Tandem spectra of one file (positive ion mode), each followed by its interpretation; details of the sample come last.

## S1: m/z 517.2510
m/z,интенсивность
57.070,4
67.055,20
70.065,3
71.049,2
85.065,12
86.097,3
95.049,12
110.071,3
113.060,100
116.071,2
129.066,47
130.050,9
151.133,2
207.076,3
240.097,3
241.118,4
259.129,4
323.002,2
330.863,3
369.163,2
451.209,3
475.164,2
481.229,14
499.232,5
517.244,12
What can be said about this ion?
Neutral losses: 2 H2O to 481.229. Small ions: 67.055 C5H7+. No formula scored well. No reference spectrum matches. It comes off at 2.1 min.

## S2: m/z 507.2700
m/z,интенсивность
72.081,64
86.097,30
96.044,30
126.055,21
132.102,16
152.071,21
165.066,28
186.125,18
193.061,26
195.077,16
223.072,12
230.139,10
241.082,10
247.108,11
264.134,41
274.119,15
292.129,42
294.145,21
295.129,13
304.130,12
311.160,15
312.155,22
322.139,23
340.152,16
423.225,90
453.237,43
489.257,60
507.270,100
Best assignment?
Neutral losses: 3 H2O to 453.237. Small ions: 86.097 C5H12N+, 72.081 C4H10N+. Formula candidates: C26H39N2O8+, score 0.39. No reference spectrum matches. It comes off at 2.0 min.

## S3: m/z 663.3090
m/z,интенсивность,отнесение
67.055,35,C5H7+
68.050,5,C4H6N+
70.066,15,C4H8N+
71.050,9,C4H7O+
81.034,5,C5H5O+
85.065,21,C5H9O+
86.060,19,C4H8NO+
94.029,7,C5H4NO+
95.049,46,C6H7O+
96.045,22,C5H6NO+
108.045,5,C6H6NO+
110.060,13,C6H8NO+
111.044,5,C6H7O2+
113.060,100,C6H9O2+
114.055,5,C5H8NO2+
126.055,14,C6H8NO2+
129.066,5,C5H9N2O2+
130.050,23,C5H8NO3+
209.092,9,C10H13N2O3+
224.092,9,C11H14NO4+
239.103,7,C11H15N2O4+
321.146,10,C16H21N2O5+
351.158,8,
433.197,4,C17H29N4O9+
579.263,8,
609.276,8,C28H41N4O11+ loss of 3 H2O
645.299,15,C28H45N4O13+ loss of H2O
663.309,21,C28H47N4O14+ (precursor)
Annotation?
Likely formula C28H46N4O14 ([M+H]+, ion C28H47N4O14+). (p = 0.77). It comes off at 2.1 min.

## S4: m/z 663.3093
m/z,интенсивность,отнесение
67.055,35,C5H7+
68.050,3,
70.065,14,C4H8N+
71.050,8,C4H7O+
81.034,6,C5H5O+
85.065,24,C5H9O+
85.076,4,C4H9N2+
86.060,17,C4H8NO+
94.029,7,C5H4NO+
95.049,45,C6H7O+
96.045,22,C5H6NO+
110.060,13,C6H8NO+
113.060,100,C6H9O2+
114.055,5,C5H8NO2+
126.055,12,C6H8NO2+
130.050,20,C5H8NO3+
160.076,4,C10H10NO+
209.092,7,C10H13N2O3+
221.092,5,C11H13N2O3+
224.093,7,C11H14NO4+
239.104,8,C11H15N2O4+
321.147,8,
333.145,3,
351.156,7,C17H23N2O6+
579.266,10,
609.276,10,C28H41N4O11+ loss of 3 H2O
645.298,18,C28H45N4O13+ loss of H2O
663.307,18,C28H47N4O14+ (precursor)
What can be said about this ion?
Likely formula C28H46N4O14 ([M+H]+, ion C28H47N4O14+). (p = 0.77). It comes off at 2.0 min.

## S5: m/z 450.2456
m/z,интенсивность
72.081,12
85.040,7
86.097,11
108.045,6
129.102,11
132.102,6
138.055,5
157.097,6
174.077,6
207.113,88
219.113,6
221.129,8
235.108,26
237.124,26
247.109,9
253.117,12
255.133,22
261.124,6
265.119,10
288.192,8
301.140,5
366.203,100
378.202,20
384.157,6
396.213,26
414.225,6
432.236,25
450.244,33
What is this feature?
Neutral losses: H2O to 432.236, 3 H2O to 396.213. Small ions: 86.097 C5H12N+, 85.040 C3H5N2O+, 72.081 C4H10N+. Formula candidates: C19H36N3O9+, score 0.21. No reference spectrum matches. It comes off at 2.1 min.

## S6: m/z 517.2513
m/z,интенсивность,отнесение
67.055,20,C5H7+
70.066,12,C4H8N+
74.082,3,
81.034,3,
85.065,18,C5H9O+
86.097,5,C5H12N+
95.049,20,C6H7O+
96.045,5,C5H6NO+
110.061,4,
110.072,3,
113.060,100,C6H9O2+
116.071,13,C5H10NO2+
129.066,43,C5H9N2O2+
130.050,7,C5H8NO3+
182.064,6,
195.076,3,
205.229,3,
207.077,7,C10H11N2O3+
241.118,5,C11H17N2O4+
249.124,3,
315.801,3,
354.393,4,
369.169,5,
433.163,16,
451.205,7,
481.234,15,C22H33N4O8+ loss of 2 H2O
499.181,3,
499.245,5,C22H35N4O9+ loss of H2O
Identity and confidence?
Tentative composition C22H37N4O10+. Another ion of the same compound would help confirm this. (p = 0.51). It comes off at 2.0 min.

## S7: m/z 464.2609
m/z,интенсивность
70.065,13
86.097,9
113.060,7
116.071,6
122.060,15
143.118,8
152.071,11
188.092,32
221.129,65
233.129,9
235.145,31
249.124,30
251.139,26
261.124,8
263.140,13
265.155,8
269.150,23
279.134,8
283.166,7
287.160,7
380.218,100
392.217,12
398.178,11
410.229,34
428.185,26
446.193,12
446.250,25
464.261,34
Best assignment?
Neutral losses: H2O to 446.250, 3 H2O to 410.229. Small ions: 116.071 C5H10NO2+, 86.097 C5H12N+, 70.065 C4H8N+. No formula scored well. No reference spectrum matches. It comes off at 2.0 min.

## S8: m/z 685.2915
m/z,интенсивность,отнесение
70.066,3,C4H8N+
99.957,2,
108.042,3,C4H7NNaO+
136.037,4,C5H7NNaO2+
150.015,3,
151.048,9,C5H8N2NaO2+
207.017,2,
207.063,4,
213.125,2,
235.069,18,
248.090,12,
263.101,3,
281.112,7,
290.102,3,
304.372,2,
334.127,2,
335.122,13,
373.861,3,
376.149,4,
523.236,4,
555.226,2,
555.985,2,
565.245,3,
685.291,100,C28H46N4NaO14+ (precursor)
Annotation?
Likely formula C28H46N4O14 ([M+Na]+, ion C28H46N4NaO14+). Another ion of the same compound would help confirm this. (p = 0.72). It comes off at 2.0 min.

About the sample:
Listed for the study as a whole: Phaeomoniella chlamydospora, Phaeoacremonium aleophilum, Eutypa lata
Acquired on: Q Exactive
This injection: material: fungal culture extract
Dataset: Fungal Siderophores
